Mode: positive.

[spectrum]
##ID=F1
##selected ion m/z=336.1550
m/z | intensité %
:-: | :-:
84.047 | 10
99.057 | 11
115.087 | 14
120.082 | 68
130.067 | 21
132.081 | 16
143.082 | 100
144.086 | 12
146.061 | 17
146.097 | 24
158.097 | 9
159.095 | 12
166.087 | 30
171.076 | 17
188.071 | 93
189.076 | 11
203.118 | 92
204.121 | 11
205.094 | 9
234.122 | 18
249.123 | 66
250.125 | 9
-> Likely formula C16H21N3O5 ([M+H]+, ion C16H22N3O5+). Confidence 0.79. Retention 108 s.
Peak formulas, by exact mass: m/z 249.123 C13H17N2O3+ (loss of C3H5NO2); m/z 203.118 C12H15N2O+; m/z 188.071 C11H10NO2+; m/z 171.076 C7H11N2O3+; m/z 166.087 C9H12NO2+; m/z 158.097 C11H12N+; m/z 146.097 C10H12N+; m/z 143.082 C6H11N2O2+; m/z 132.081 C9H10N+; m/z 120.082 C8H10N+; m/z 115.087 C5H11N2O+
Candidates for C16H21N3O5 [M+H]+, with the chance of each: CC=C(NC(=O)C(N)CO)C(=O)NC(Cc1ccccc1)C(=O)O (in silico) (0.10); other (0.90)

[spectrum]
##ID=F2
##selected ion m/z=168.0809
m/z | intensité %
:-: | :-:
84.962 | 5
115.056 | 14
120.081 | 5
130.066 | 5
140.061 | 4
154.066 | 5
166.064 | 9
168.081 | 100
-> Best ion formula, uncertain: C12H10N+. Retention 114 s.

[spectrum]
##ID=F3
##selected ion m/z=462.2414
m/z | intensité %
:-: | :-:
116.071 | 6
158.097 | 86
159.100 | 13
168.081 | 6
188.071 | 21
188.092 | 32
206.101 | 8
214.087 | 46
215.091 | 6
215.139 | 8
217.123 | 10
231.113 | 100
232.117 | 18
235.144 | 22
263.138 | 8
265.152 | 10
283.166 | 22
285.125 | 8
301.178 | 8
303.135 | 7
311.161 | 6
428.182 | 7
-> By mass alone: 158.097 C11H12N+, 116.071 C5H10NO2+. Retention 116 s.

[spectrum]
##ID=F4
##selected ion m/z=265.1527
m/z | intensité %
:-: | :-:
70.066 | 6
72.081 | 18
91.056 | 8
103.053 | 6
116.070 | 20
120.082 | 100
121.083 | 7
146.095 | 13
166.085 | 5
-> By mass alone: 116.070 C5H10NO2+, 72.081 C4H10N+. Retention 117 s.

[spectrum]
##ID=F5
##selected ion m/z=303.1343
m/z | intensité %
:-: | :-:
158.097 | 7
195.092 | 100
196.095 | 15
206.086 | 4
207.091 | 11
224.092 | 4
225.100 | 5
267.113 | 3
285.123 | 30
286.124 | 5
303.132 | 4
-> [M+H]+ of C16H18N2O4; best candidate, uncertain: Aspergillspin B, OCC(O)C(O)CC(O)c1nccc2c1[nH]c1ccccc12. Class: Harmala alkaloids. Confidence 0.62. Retention 127 s.
Peak formulas, by exact mass: m/z 303.132 precursor; m/z 285.123 C16H17N2O3+ (loss of H2O); m/z 224.092 C11H14NO4+ (loss of C5H5N); m/z 207.091 C14H11N2+ (loss of C2H8O4); m/z 195.092 C13H11N2+; m/z 158.097 C11H12N+
Candidates for C16H18N2O4 [M+H]+, with the chance of each: Aspergillspin B, OCC(O)C(O)CC(O)c1nccc2c1[nH]c1ccccc12 (0.62); other (0.38)

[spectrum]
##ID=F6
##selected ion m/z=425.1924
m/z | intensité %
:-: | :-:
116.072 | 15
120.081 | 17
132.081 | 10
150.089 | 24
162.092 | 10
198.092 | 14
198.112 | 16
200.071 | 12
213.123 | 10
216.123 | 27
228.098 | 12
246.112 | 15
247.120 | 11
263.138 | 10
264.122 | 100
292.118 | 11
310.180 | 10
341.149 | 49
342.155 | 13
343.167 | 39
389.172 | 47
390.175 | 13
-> Likely formula C20H28N2O8 ([M+H]+, ion C20H29N2O8+). Confidence 0.95. Retention 136 s.
Peak formulas, by exact mass: m/z 389.172 C20H25N2O6+ (loss of 2 H2O); m/z 343.167 C19H23N2O4+ (loss of CH6O4); m/z 341.149 C19H21N2O4+ (loss of CH8O4); m/z 292.118 C15H18NO5+; m/z 247.120 C14H17NO3+•; m/z 246.112 C14H16NO3+; m/z 216.123 C10H18NO4+; m/z 213.123 C10H17N2O3+; m/z 200.071 C12H10NO2+; m/z 198.112 C10H16NO3+; m/z 198.092 C13H12NO+; m/z 162.092 C10H12NO+; m/z 132.081 C9H10N+; m/z 120.081 C8H10N+
Candidates for C20H28N2O8 [M+H]+, with the chance of each: O=C(CNC(Cc1ccccc1)C(=O)N1CCCC1C(=O)O)C(O)C(O)C(O)CO (in silico) (0.09); O=C(O)C1CCCN1C(=O)C(Cc1ccccc1)NCC1(O)OC(CO)C(O)C1O (in silico) (0.06); other (0.85)

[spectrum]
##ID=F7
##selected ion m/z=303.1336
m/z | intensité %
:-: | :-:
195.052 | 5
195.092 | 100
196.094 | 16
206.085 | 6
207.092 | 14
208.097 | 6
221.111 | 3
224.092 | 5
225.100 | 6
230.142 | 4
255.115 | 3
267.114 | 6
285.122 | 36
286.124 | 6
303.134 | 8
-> [M+H]+ of C16H18N2O4; best candidate, uncertain: Aspergillspin B, OCC(O)C(O)CC(O)c1nccc2c1[nH]c1ccccc12. Confidence 0.62. Retention 145 s.
Peak formulas, by exact mass: m/z 303.134 precursor; m/z 267.114 C16H15N2O2+ (loss of 2 H2O); m/z 224.092 C11H14NO4+ (loss of C5H5N); m/z 207.092 C14H11N2+ (loss of C2H8O4); m/z 195.092 C13H11N2+
Candidates for C16H18N2O4 [M+H]+, with the chance of each: Aspergillspin B, OCC(O)C(O)CC(O)c1nccc2c1[nH]c1ccccc12 (0.62); other (0.38)

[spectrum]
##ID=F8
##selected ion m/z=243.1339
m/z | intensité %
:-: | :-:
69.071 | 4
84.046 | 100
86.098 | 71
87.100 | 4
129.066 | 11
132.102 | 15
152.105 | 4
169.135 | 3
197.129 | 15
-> Best ion formula, uncertain: C11H19N2O4+. The call may need more than this one scan. Retention 147 s.

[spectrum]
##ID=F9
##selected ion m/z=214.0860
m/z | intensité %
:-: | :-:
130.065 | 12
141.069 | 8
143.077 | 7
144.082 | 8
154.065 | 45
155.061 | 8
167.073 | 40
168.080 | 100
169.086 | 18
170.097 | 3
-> Ion formula C13H12NO2+; adduct and structure open. This ion alone may not settle the call. Retention 151 s.

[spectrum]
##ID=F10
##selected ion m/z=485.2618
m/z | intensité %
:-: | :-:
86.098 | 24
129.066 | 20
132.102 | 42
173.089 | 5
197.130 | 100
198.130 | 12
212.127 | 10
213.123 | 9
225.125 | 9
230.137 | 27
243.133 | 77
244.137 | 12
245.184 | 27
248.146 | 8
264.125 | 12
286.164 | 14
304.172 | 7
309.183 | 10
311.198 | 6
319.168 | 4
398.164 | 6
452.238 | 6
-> Best ion formula, uncertain: C22H37N4O8+. Confidence 0.63. Retention 153 s.
Peak formulas, by exact mass: m/z 311.198 C16H27N2O4+; m/z 304.172 C21H22NO+; m/z 286.164 C12H22N4O4+•; m/z 264.125 C17H16N2O+•; m/z 243.133 C11H19N2O4+; m/z 213.123 C10H17N2O3+; m/z 197.130 C10H17N2O2+; m/z 132.102 C6H14NO2+; m/z 129.066 C5H9N2O2+

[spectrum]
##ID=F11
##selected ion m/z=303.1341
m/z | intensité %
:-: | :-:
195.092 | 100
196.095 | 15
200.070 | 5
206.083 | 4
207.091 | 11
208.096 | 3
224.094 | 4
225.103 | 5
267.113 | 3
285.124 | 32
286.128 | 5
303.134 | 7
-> [M+H]+ of C16H18N2O4; best candidate, uncertain: Aspergillspin B, OCC(O)C(O)CC(O)c1nccc2c1[nH]c1ccccc12. Class: Harmala alkaloids. Confidence 0.63. Retention 155 s.
Peak formulas, by exact mass: m/z 303.134 precursor; m/z 285.124 C16H17N2O3+ (loss of H2O); m/z 225.103 C14H13N2O+ (loss of C2H6O3); m/z 207.091 C14H11N2+ (loss of C2H8O4); m/z 200.070 C12H10NO2+; m/z 195.092 C13H11N2+
Candidates for C16H18N2O4 [M+H]+, with the chance of each: Aspergillspin B, OCC(O)C(O)CC(O)c1nccc2c1[nH]c1ccccc12 (0.63); other (0.37)

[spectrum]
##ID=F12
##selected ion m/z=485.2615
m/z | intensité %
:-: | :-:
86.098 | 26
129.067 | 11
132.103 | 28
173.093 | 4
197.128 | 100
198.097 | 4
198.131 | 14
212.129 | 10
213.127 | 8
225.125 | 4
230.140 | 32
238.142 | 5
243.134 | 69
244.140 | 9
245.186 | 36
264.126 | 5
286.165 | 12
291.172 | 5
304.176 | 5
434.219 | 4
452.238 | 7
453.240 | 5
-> Best ion formula, uncertain: C22H37N4O8+. Confidence 0.63. Retention 155 s.
Peak formulas, by exact mass: m/z 304.176 C14H26NO6+; m/z 291.172 C16H23N2O3+; m/z 286.165 C14H24NO5+; m/z 245.186 C12H25N2O3+; m/z 243.134 C11H19N2O4+; m/z 225.125 C11H17N2O3+; m/z 213.127 C15H17O+; m/z 212.129 C11H18NO3+; m/z 198.097 C6H16NO6+; m/z 197.128 C10H17N2O2+; m/z 132.103 C6H14NO2+; m/z 129.067 C5H9N2O2+

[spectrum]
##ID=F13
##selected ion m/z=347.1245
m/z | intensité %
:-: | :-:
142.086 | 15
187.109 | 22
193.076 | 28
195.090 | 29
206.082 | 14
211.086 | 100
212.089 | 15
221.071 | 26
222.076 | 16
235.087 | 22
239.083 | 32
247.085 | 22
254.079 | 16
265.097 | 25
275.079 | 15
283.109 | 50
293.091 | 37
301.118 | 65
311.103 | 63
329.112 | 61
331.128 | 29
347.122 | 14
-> Likely formula C17H18N2O6 ([M+H]+, ion C17H19N2O6+). Confidence 0.98. Retention 157 s.
Peak formulas, by exact mass: m/z 347.122 precursor; m/z 311.103 C17H15N2O4+ (loss of 2 H2O); m/z 301.118 C16H17N2O4+ (loss of CH2O2); m/z 293.091 C17H13N2O3+ (loss of 3 H2O); m/z 283.109 C16H15N2O3+ (loss of CH2O2 + H2O); m/z 275.079 C14H13NO5+•; m/z 265.097 C16H13N2O2+ (loss of CH6O4); m/z 254.079 C12H14O6+•; m/z 247.085 C13H13NO4+•; m/z 235.087 C15H11N2O+; m/z 222.076 C11H12NO4+; m/z 221.071 C14H9N2O+; m/z 206.082 C11H12NO3+; m/z 193.076 C13H9N2+; m/z 142.086 C7H12NO2+
Candidates for C17H18N2O6 [M+H]+, with the chance of each: O=C(O)c1cc2c([nH]c3ccccc32)c(C(O)CC(O)C(O)CO)n1 (in silico) (0.14); other (0.86)

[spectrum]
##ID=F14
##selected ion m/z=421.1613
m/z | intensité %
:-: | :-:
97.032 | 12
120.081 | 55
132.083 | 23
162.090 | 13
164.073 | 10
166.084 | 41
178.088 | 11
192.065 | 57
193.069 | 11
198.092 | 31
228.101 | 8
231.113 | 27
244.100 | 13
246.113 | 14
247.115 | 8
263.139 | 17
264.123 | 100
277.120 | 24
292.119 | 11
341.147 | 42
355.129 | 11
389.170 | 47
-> Mass differences fit C5H7NO3 to 292.119. By mass alone: 120.081 C8H10N+. Possible markers: 120.081 (phenylalanine immonium). Retention 157 s.

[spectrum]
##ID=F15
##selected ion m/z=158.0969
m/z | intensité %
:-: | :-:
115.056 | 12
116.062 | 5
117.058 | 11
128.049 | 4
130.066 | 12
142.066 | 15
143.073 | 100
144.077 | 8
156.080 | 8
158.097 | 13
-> Likely formula C11H11N ([M+H]+, ion C11H12N+). Confidence 0.79. Retention 159 s.
Peak formulas, by exact mass: m/z 158.097 precursor; m/z 143.073 C10H9N+•; m/z 142.066 C10H8N+ (loss of CH4); m/z 130.066 C9H8N+ (loss of C2H4); m/z 117.058 C8H7N+•

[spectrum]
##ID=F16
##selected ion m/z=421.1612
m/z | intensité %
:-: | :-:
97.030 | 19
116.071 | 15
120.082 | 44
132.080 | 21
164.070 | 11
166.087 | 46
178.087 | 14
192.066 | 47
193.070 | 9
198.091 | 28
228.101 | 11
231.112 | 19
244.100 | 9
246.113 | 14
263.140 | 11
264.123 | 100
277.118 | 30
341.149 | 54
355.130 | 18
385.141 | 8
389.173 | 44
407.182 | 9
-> Ranked ion formulas (unconfirmed): C20H25N2O8+ (87% of fragment height). By mass alone: 166.087 C9H12NO2+, 120.082 C8H10N+, 116.071 C5H10NO2+. Possible markers: 120.082 (phenylalanine immonium). Retention 159 s.

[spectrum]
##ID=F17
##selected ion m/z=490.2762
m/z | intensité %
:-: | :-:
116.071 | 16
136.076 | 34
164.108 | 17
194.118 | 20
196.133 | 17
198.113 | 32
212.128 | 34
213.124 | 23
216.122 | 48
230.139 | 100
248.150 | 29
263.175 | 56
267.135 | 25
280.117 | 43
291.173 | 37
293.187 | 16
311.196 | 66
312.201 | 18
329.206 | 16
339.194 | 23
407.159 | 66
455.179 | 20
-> Likely formula C22H39N3O9 ([M+H]+, ion C22H40N3O9+). This scan alone may not settle the call. Confidence 0.92. Retention 162 s.
Peak formulas, by exact mass: m/z 339.194 C20H25N3O2+•; m/z 329.206 C16H29N2O5+; m/z 311.196 C16H27N2O4+; m/z 293.187 C16H25N2O3+; m/z 267.135 C13H19N2O4+; m/z 263.175 C15H23N2O2+; m/z 248.150 C11H22NO5+; m/z 230.139 C11H20NO4+; m/z 216.122 C10H18NO4+; m/z 213.124 C10H17N2O3+; m/z 212.128 C11H18NO3+; m/z 198.113 C10H16NO3+; m/z 196.133 C11H18NO2+; m/z 194.118 C11H16NO2+; m/z 164.108 C10H14NO+; m/z 136.076 C8H10NO+; m/z 116.071 C5H10NO2+
Candidates for C22H39N3O9 [M+H]+, with the chance of each: CC(C)CC(NCC(=O)C(O)C(O)C(O)CO)C(=O)NC(C(=O)N1CCCC1C(=O)O)C(C)C (in silico) (0.09); CCC(C)C(NCC(=O)C(O)C(O)C(O)CO)C(=O)NC(C(=O)N1CCCC1C(=O)O)C(C)C (in silico) (0.04); other (0.87)

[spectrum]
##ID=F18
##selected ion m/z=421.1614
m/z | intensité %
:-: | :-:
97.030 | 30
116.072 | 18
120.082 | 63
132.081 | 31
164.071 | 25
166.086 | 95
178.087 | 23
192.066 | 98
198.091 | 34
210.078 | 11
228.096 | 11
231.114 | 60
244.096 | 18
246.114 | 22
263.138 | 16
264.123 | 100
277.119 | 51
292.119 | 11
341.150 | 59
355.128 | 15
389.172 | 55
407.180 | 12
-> Mass differences fit C5H7NO3 to 292.119. By mass alone: 132.081 C9H10N+. Retention 163 s.

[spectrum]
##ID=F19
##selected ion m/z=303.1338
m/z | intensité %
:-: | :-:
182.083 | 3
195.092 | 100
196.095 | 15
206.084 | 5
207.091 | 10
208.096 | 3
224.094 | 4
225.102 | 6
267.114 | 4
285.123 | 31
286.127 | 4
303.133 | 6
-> [M+H]+ of C16H18N2O4; best candidate, uncertain: Aspergillspin B, OCC(O)C(O)CC(O)c1nccc2c1[nH]c1ccccc12. Confidence 0.63. Retention 165 s.
Peak formulas, by exact mass: m/z 303.133 precursor; m/z 285.123 C16H17N2O3+ (loss of H2O); m/z 225.102 C14H13N2O+ (loss of C2H6O3); m/z 207.091 C14H11N2+ (loss of C2H8O4); m/z 195.092 C13H11N2+
Candidates for C16H18N2O4 [M+H]+, with the chance of each: Aspergillspin B, OCC(O)C(O)CC(O)c1nccc2c1[nH]c1ccccc12 (0.63); other (0.37)

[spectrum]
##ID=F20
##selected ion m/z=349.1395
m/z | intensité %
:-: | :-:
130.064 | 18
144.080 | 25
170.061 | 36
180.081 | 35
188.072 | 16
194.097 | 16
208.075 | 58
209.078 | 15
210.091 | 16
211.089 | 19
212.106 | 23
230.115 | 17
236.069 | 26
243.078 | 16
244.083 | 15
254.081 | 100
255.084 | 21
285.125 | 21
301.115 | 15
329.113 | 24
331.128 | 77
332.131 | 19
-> Likely formula C17H20N2O6 ([M+H]+, ion C17H21N2O6+). Confidence 0.74. Retention 176 s.
Peak formulas, by exact mass: m/z 331.128 C17H19N2O5+ (loss of H2O); m/z 285.125 C16H17N2O3+ (loss of CH2O2 + H2O); m/z 254.081 C15H12NO3+ (loss of C2H9NO3); m/z 243.078 C13H11N2O3+; m/z 236.069 C12H12O5+•; m/z 212.106 C14H14NO+; m/z 208.075 C14H10NO+; m/z 194.097 C14H12N+; m/z 188.072 C11H10NO2+; m/z 180.081 C13H10N+; m/z 144.080 C10H10N+

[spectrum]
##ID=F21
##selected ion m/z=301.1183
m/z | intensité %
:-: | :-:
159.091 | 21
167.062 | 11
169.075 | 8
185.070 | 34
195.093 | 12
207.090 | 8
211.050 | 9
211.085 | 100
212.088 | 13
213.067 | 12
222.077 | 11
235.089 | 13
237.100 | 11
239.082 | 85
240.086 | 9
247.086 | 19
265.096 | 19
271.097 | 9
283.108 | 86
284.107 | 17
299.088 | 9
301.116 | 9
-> Ion formula C16H17N2O4+; adduct and structure open. Class: Harmala alkaloids. Confidence 1.00. Retention 177 s.
Peak formulas, by exact mass: m/z 301.116 precursor; m/z 283.108 C16H15N2O3+ (loss of H2O); m/z 265.096 C16H13N2O2+ (loss of 2 H2O); m/z 247.086 C16H11N2O+ (loss of 3 H2O); m/z 239.082 C14H11N2O2+ (loss of C2H6O2); m/z 237.100 C12H15NO4+•; m/z 222.077 C11H12NO4+ (loss of C5H5N); m/z 213.067 C12H9N2O2+ (loss of C4H8O2); m/z 211.050 C12H7N2O2+ (loss of C4H10O2); m/z 195.093 C13H11N2+; m/z 185.070 C11H9N2O+; m/z 167.062 C11H7N2+; m/z 159.091 C10H11N2+

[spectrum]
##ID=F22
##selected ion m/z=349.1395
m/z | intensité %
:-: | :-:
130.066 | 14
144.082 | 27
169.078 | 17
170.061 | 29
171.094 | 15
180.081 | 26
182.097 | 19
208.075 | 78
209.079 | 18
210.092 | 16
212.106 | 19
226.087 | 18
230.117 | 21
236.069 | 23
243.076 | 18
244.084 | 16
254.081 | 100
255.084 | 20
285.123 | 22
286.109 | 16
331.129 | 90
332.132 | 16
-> Likely formula C17H20N2O6 ([M+H]+, ion C17H21N2O6+). Confidence 0.74. Retention 178 s.
Peak formulas, by exact mass: m/z 331.129 C17H19N2O5+ (loss of H2O); m/z 286.109 C16H16NO4+ (loss of CH5NO2); m/z 285.123 C16H17N2O3+ (loss of CH2O2 + H2O); m/z 254.081 C15H12NO3+ (loss of C2H9NO3); m/z 244.084 C13H12N2O3+•; m/z 243.076 C13H11N2O3+; m/z 236.069 C12H12O5+•; m/z 230.117 C14H16NO2+; m/z 226.087 C14H12NO2+; m/z 212.106 C14H14NO+; m/z 210.092 C14H12NO+; m/z 182.097 C13H12N+; m/z 180.081 C13H10N+; m/z 170.061 C11H8NO+; m/z 144.082 C10H10N+; m/z 130.066 C9H8N+

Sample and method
Source given for the study: food metagenome
MS platform: maXis
Study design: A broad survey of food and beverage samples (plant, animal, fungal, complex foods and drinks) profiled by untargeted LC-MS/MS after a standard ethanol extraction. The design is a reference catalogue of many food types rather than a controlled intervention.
This injection: setting: solid material, frozen; method: C18 reverse phase UHPLC, ESI positive, Bruker maXis impact HD; food category: food_source_plant; material: Miso_fermented_soybean_paste; extract: ethanol-water (19:1)
Title: GFOP - Food - Beverage - Data set 1
Repository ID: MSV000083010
